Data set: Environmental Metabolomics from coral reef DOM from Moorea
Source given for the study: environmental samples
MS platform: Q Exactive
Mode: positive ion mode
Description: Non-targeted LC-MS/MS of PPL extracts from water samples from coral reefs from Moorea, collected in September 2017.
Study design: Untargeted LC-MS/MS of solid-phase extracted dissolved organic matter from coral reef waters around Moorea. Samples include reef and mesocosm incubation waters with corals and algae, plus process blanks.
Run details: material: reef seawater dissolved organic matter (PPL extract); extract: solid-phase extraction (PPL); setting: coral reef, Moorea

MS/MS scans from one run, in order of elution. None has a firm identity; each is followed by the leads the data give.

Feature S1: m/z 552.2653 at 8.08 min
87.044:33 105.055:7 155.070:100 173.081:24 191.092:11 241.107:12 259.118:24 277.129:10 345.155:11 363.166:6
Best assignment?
Likely CC(O)CC(=O)OC(C)CC(=O)OC(C)CC(=O)OC(C)CC(=O)OC(C)CC(=O)OC(C)CC(=O)O (C24H38O13, [M+NH4]+). Estimated probability 0.76.
Annotated peaks: 363.166 = C16H27O9+ | 345.155 = C16H25O8+ | 277.129 = C12H21O7+ | 259.118 = C12H19O6+ | 241.107 = C12H17O5+ | 191.092 = C8H15O5+ | 173.081 = C8H13O4+ | 155.070 = C8H11O3+ | 105.055 = C4H9O3+ | 87.044 = C4H7O2+
Candidates for C24H38O13 [M+NH4]+, with the chance of each: CC(O)CC(=O)OC(C)CC(=O)OC(C)CC(=O)OC(C)CC(=O)OC(C)CC(=O)OC(C)CC(=O)O 76% | none of these 24%

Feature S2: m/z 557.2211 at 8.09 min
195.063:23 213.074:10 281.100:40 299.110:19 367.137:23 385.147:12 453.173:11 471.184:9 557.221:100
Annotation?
Likely CC(O)CC(=O)OC(C)CC(=O)OC(C)CC(=O)OC(C)CC(=O)OC(C)CC(=O)OC(C)CC(=O)O (C24H38O13, [M+Na]+). Estimated probability 0.79.
Annotated peaks: 557.221 = precursor | 471.184 = C20H32NaO11+ | 453.173 = C20H30NaO10+ | 385.147 = C16H26NaO9+ | 367.137 = C16H24NaO8+ | 299.110 = C12H20NaO7+ | 281.100 = C12H18NaO6+ | 213.074 = C8H14NaO5+ | 195.063 = C8H12NaO4+
Candidates for C24H38O13 [M+Na]+, with the chance of each: CC(O)CC(=O)OC(C)CC(=O)OC(C)CC(=O)OC(C)CC(=O)OC(C)CC(=O)OC(C)CC(=O)O 79% | none of these 21%

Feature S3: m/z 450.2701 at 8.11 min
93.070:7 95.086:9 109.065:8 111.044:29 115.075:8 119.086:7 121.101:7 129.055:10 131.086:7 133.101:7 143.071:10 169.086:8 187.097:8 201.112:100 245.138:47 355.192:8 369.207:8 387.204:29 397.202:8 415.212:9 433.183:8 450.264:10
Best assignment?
Tentative composition C21H40NO9+. Estimated probability 0.68.
Annotated peaks: 245.138 = C12H21O5+ | 201.112 = C10H17O4+ | 187.097 = C9H15O4+ | 169.086 = C9H13O3+ | 143.071 = C7H11O3+ | 133.101 = C10H13+ | 131.086 = C10H11+ | 129.055 = C6H9O3+ | 121.101 = C9H13+ | 119.086 = C9H11+ | 115.075 = C6H11O2+ | 111.044 = C6H7O2+ | 109.065 = C7H9O+ | 95.086 = C7H11+ | 93.070 = C7H9+

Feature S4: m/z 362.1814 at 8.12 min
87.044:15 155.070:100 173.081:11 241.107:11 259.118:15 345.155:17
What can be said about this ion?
[M+NH4]+ of C16H24O8; best candidate, uncertain: CC1CC(=O)OC(C)CC(=O)OC(C)CC(=O)OC(C)CC(=O)O1. Estimated probability 0.60.
Annotated peaks: 345.155 = C16H25O8+ | 259.118 = C12H19O6+ | 241.107 = C12H17O5+ | 173.081 = C8H13O4+ | 155.070 = C8H11O3+ | 87.044 = C4H7O2+
Candidates for C16H24O8 [M+NH4]+, with the chance of each: CC1CC(=O)OC(C)CC(=O)OC(C)CC(=O)OC(C)CC(=O)O1 60% | none of these 40%

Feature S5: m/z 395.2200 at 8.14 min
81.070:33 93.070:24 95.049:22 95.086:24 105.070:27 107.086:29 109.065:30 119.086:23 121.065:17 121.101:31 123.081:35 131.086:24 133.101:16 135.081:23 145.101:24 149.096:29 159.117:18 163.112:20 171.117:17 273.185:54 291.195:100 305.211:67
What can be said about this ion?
Tentative composition C19H36ClO6+. This ion alone may not settle the call. Estimated probability 0.72.
Annotated peaks: 305.211 = C19H29O3+ | 291.195 = C18H27O3+ | 273.185 = C18H25O2+ | 171.117 = C13H15+ | 163.112 = C11H15O+ | 159.117 = C12H15+ | 149.096 = C10H13O+ | 145.101 = C11H13+ | 135.081 = C9H11O+ | 133.101 = C10H13+ | 131.086 = C10H11+ | 123.081 = C8H11O+ | 121.101 = C9H13+ | 121.065 = C8H9O+ | 119.086 = C9H11+ | 109.065 = C7H9O+ | 107.086 = C8H11+ | 105.070 = C8H9+ | 95.086 = C7H11+ | 95.049 = C6H7O+ | 93.070 = C7H9+ | 81.070 = C6H9+

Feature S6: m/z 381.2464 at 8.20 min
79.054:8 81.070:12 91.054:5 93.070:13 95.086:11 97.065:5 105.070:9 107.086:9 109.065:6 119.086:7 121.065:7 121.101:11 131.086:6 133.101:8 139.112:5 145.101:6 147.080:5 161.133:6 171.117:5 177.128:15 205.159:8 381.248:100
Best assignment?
Formula candidates: C22H37O3S+ (score 0.54, explains 100%). If C22H37O3S+: fragments: 205.159 C14H21O+, 177.128 C12H17O+, 171.117 C13H15+, 161.133 C12H17+, 147.080 C10H11O+, 145.101 C11H13+, 139.112 C9H15O+, 133.101 C10H13+, 131.086 C10H11+, 121.101 C9H13+, 121.065 C8H9O+, 119.086 C9H11+, 109.065 C7H9O+, 107.086 C8H11+, 105.070 C8H9+, 97.065 C6H9O+, 95.086 C7H11+, 93.070 C7H9+, 91.054 C7H7+, 81.070 C6H9+, 79.054 C6H7+.

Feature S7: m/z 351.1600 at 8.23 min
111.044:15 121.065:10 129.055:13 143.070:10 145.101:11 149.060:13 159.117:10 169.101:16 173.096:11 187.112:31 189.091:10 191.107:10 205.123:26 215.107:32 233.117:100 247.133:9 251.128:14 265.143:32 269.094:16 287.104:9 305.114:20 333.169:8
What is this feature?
Formula candidates: C22H23O4+ (score 0.63, explains 90%). If C22H23O4+: main product ions: 251.128 C14H19O4+, 247.133 C15H19O3+, 233.117 C14H17O3+, 215.107 C14H15O2+, 205.123 C13H17O2+, 191.107 C12H15O2+, 189.091 C12H13O2+, 187.112 C13H15O+, 173.096 C12H13O+, 169.101 C13H13+, 159.117 C12H15+, 149.060 C9H9O2+, 145.101 C11H13+, 143.070 C7H11O3+, 129.055 C6H9O3+, 121.065 C8H9O+, 111.044 C6H7O2+.

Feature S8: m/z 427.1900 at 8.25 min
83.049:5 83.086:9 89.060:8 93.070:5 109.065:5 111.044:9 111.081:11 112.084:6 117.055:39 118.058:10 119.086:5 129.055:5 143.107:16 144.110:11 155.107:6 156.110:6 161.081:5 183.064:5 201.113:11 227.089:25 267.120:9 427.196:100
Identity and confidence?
Fragments with one fitting formula: 161.081 C7H13O4+, 155.107 C9H15O2+, 143.107 C8H15O2+, 129.055 C6H9O3+, 119.086 C9H11+, 117.055 C5H9O3+, 111.081 C7H11O+, 111.044 C6H7O2+, 109.065 C7H9O+, 93.070 C7H9+, 89.060 C4H9O2+, 83.086 C6H11+, 83.049 C5H7O+. Possible markers: 89.060 (polyethylene glycol unit). Formula candidates: C20H31N2O6S+ (score 0.40, explains 78%).

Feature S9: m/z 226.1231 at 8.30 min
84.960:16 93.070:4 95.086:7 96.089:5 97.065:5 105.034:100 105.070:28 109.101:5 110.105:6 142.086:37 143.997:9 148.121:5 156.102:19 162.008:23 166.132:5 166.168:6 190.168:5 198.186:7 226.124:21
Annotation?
Tentative composition C15H16NO+. Estimated probability 0.84.
Annotated peaks: 226.124 = precursor | 105.070 = C8H9+ | 105.034 = C7H5O+ | 97.065 = C6H9O+ | 95.086 = C7H11+ | 93.070 = C7H9+

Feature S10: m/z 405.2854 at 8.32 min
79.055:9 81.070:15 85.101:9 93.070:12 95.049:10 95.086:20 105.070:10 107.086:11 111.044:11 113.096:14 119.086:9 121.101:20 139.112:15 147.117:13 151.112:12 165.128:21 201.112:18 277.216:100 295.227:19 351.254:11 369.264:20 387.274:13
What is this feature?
A weak lead: MG 18:1;O3, C21H40O7, [M+H]+. Estimated probability 0.53.
Annotated peaks: 387.274 = C21H39O6+ | 369.264 = C21H37O5+ | 351.254 = C21H35O4+ | 295.227 = C18H31O3+ | 277.216 = C18H29O2+ | 201.112 = C10H17O4+ | 165.128 = C11H17O+ | 151.112 = C10H15O+ | 147.117 = C11H15+ | 139.112 = C9H15O+ | 121.101 = C9H13+ | 119.086 = C9H11+ | 113.096 = C7H13O+ | 111.044 = C6H7O2+ | 107.086 = C8H11+ | 105.070 = C8H9+ | 95.086 = C7H11+ | 95.049 = C6H7O+ | 93.070 = C7H9+ | 85.101 = C6H13+ | 81.070 = C6H9+ | 79.055 = C6H7+

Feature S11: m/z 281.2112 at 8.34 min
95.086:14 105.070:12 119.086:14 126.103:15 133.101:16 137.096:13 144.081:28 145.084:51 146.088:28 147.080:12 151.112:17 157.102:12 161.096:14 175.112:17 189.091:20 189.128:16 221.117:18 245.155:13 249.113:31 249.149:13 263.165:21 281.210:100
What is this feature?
Fragments with one fitting formula: 151.112 C10H15O+, 137.096 C9H13O+, 133.101 C10H13+, 119.086 C9H11+, 105.070 C8H9+, 95.086 C7H11+.

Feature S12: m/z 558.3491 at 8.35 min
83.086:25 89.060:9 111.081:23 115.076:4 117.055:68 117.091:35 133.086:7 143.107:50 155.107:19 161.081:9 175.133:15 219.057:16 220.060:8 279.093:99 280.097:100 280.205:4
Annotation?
C25H52NO12+; most likely C25H48O12 as [M+NH4]+. No structure assigned. Class: Carboxylic acids and derivatives. Estimated probability 0.97.
Annotated peaks: 280.205 = C20H26N+ | 220.060 = C11H10NO4+ | 175.133 = C9H19O3+ | 161.081 = C7H13O4+ | 155.107 = C9H15O2+ | 143.107 = C8H15O2+ | 133.086 = C6H13O3+ | 117.091 = C6H13O2+ | 117.055 = C5H9O3+ | 115.076 = C6H11O2+ | 111.081 = C7H11O+ | 89.060 = C4H9O2+ | 83.086 = C6H11+

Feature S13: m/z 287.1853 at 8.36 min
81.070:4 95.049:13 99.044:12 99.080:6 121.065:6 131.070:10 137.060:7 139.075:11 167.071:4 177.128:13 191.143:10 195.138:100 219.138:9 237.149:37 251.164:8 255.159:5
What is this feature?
Tentative composition C15H27O5+. Estimated probability 0.75.
Annotated peaks: 255.159 = C14H23O4+ | 251.164 = C15H23O3+ | 237.149 = C14H21O3+ | 219.138 = C14H19O2+ | 195.138 = C12H19O2+ | 191.143 = C13H19O+ | 177.128 = C12H17O+ | 139.075 = C8H11O2+ | 137.060 = C8H9O2+ | 131.070 = C6H11O3+ | 121.065 = C8H9O+ | 99.080 = C6H11O+ | 99.044 = C5H7O2+ | 95.049 = C6H7O+ | 81.070 = C6H9+

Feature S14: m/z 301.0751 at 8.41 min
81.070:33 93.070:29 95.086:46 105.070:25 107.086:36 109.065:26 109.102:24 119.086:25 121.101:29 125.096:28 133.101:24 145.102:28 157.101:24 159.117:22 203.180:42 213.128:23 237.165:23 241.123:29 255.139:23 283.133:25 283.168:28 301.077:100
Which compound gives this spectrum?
Tentative composition C18H15NaOP+. This ion alone may not settle the call.

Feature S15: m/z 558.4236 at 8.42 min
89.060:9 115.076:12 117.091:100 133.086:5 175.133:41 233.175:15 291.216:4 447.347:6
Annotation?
[M+NH4]+ of C27H56O10; best candidate, uncertain: PPG (9), CC(O)COC(C)COC(C)COC(C)COC(C)COC(C)COC(C)COC(C)COC(C)CO. Estimated probability 0.66.
Annotated peaks: 233.175 = C12H25O4+ | 175.133 = C9H19O3+ | 133.086 = C6H13O3+ | 117.091 = C6H13O2+ | 115.076 = C6H11O2+ | 89.060 = C4H9O2+
Candidates for C27H56O10 [M+NH4]+, with the chance of each: PPG (9), CC(O)COC(C)COC(C)COC(C)COC(C)COC(C)COC(C)COC(C)COC(C)CO 66% | none of these 34%

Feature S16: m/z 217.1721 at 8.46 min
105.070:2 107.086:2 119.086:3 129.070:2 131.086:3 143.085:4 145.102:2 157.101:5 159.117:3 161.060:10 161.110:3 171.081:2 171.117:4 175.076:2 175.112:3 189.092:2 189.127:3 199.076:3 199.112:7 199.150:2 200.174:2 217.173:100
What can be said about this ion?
Neutral losses: C4H8 to 161.110. Fragments with one fitting formula: 157.101 C12H13+, 129.070 C10H9+, 119.086 C9H11+, 107.086 C8H11+, 105.070 C8H9+.

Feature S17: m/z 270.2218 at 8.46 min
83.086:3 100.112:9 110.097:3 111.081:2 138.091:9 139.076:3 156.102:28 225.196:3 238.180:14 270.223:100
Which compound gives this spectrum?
Fragments with one fitting formula: 110.097 C7H12N+, 100.112 C6H14N+, 83.086 C6H11+.

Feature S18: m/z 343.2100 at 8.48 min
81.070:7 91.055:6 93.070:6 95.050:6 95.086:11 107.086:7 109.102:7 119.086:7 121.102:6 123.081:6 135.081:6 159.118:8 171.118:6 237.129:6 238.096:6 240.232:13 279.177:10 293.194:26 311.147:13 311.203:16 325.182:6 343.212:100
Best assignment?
Fragments with one fitting formula: 123.081 C8H11O+, 121.102 C9H13+, 109.102 C8H13+, 107.086 C8H11+, 95.086 C7H11+, 95.050 C6H7O+, 93.070 C7H9+, 91.055 C7H7+, 81.070 C6H9+. Possible markers: 91.055 (benzyl or tropylium).

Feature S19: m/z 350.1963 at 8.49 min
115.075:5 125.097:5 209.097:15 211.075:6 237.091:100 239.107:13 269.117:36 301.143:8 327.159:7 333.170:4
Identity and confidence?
C19H28NO5+; most likely C19H24O5 as [M+NH4]+. No structure assigned. Estimated probability 0.82.
Annotated peaks: 333.170 = C19H25O5+ | 301.143 = C18H21O4+ | 269.117 = C17H17O3+ | 239.107 = C16H15O2+ | 237.091 = C16H13O2+ | 125.097 = C8H13O+ | 115.075 = C6H11O2+

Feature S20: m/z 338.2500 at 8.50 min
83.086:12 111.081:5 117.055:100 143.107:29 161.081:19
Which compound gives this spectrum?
Fragments with one fitting formula: 117.055 C5H9O3+, 111.081 C7H11O+, 83.086 C6H11+.

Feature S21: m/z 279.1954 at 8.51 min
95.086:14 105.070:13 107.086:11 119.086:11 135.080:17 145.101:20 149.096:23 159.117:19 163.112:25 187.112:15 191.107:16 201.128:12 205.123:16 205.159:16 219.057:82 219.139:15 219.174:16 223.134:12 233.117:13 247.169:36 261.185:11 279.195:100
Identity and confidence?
Ion formula C17H27O3+; adduct and structure open. Estimated probability 1.00.
Annotated peaks: 279.195 = precursor | 261.185 = C17H25O2+ | 247.169 = C16H23O2+ | 223.134 = C13H19O3+ | 219.174 = C15H23O+ | 219.139 = C14H19O2+ | 205.159 = C14H21O+ | 205.123 = C13H17O2+ | 201.128 = C14H17O+ | 191.107 = C12H15O2+ | 163.112 = C11H15O+ | 159.117 = C12H15+ | 149.096 = C10H13O+ | 145.101 = C11H13+ | 135.080 = C9H11O+ | 119.086 = C9H11+ | 107.086 = C8H11+ | 105.070 = C8H9+ | 95.086 = C7H11+

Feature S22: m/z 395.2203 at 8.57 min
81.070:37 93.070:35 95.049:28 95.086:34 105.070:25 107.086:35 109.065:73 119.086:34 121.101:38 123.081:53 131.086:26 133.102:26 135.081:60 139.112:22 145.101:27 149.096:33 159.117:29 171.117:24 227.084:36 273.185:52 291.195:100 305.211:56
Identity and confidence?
Fragments with one fitting formula: 171.117 C13H15+, 159.117 C12H15+, 149.096 C10H13O+, 145.101 C11H13+, 139.112 C9H15O+, 135.081 C9H11O+, 133.102 C10H13+, 131.086 C10H11+, 123.081 C8H11O+, 121.101 C9H13+, 119.086 C9H11+, 109.065 C7H9O+, 107.086 C8H11+, 105.070 C8H9+, 95.086 C7H11+, 95.049 C6H7O+, 93.070 C7H9+, 81.070 C6H9+.
